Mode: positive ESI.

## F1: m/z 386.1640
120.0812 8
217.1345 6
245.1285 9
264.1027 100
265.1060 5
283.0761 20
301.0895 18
Small ions: 120.0812 C8H10N+. No formula scored well. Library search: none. Retention time: 4.5 min.

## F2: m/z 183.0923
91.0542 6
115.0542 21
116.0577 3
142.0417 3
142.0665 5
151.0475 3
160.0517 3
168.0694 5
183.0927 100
Main product ions: 115.0542 C9H7+, 91.0542 C7H7+. [M+H]+ of C12H10N2, probably Harman, Cc1nccc2c1[nH]c1ccccc12. Class: Harmala alkaloids. Retention time: 3.9 min.
Chance of each structure for C12H10N2 [M+H]+: Harman, Cc1nccc2c1[nH]c1ccccc12 0.88; none of these 0.12

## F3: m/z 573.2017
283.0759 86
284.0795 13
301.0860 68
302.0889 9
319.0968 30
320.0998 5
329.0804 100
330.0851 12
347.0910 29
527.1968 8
Ranked ion formulas (unconfirmed): C35H29N2O6+ (100% of fragment height). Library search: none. Retention time: 4.6 min.

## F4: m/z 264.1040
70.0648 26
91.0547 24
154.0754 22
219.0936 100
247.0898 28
Small ions: 91.0547 C7H7+, 70.0648 C4H8N+. Possible markers: 91.0547 (benzyl or tropylium), 70.0648 (proline immonium). No formula scored well. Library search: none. Retention time: 4.1 min.

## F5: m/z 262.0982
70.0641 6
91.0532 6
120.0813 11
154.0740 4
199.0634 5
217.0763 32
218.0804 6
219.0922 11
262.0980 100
Losses from the precursor: HNCO to 219.0922, CH3NO to 217.0763. Fragments: 219.0922 C15H11N2+, 217.0763 C15H9N2+, 91.0532 C7H7+. C16H12N3O+; most likely C16H11N3O as [M+H]+. No structure assigned. Retention time: 4.6 min.
Chance of each structure for C16H11N3O [M+H]+: 10H-indolo[3,2-b]quinoline-11-carboxamide, NC(=O)c1c2ccccc2nc2c1[nH]c1ccccc12 0.49; 5-cyanobenzo[b][1]benzazepine-11-carboxamide, N#CC1=Cc2ccccc2N(C(N)=O)c2ccccc21 0.03; none of these 0.48

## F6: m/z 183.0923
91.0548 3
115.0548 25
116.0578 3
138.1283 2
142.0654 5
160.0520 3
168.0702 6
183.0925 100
Peaks explained: 142.0654 C10H8N+, 115.0548 C9H7+, 91.0548 C7H7+. [M+H]+ of C12H10N2, probably Harman, Cc1nccc2c1[nH]c1ccccc12. Class: Harmala alkaloids. Retention time: 3.9 min.
Chance of each structure for C12H10N2 [M+H]+: Harman, Cc1nccc2c1[nH]c1ccccc12 0.90; none of these 0.10

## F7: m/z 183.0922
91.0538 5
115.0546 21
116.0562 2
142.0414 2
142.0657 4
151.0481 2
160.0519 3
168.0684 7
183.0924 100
Peaks explained: 142.0657 C10H8N+, 115.0546 C9H7+, 91.0538 C7H7+. [M+H]+ of C12H10N2, probably Harman, Cc1nccc2c1[nH]c1ccccc12. Class: Harmala alkaloids. Retention time: 4.4 min.
Chance of each structure for C12H10N2 [M+H]+: Harman, Cc1nccc2c1[nH]c1ccccc12 0.88; none of these 0.12

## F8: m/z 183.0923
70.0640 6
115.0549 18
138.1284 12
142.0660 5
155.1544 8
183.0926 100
Main product ions: 142.0660 C10H8N+, 115.0549 C9H7+. [M+H]+ of C12H10N2; best candidate, uncertain: Harman, Cc1nccc2c1[nH]c1ccccc12. Retention time: 3.7 min.

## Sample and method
Species: Burkholderia
Acquired on: impact
This injection: medium: LB; extract: ethyl acetate; strain: Burkholderia thailandensis E264; time: 24 h
Data set: Burkholderia trimethoprim LB
Keywords: Burkholderia, Trimethoprim
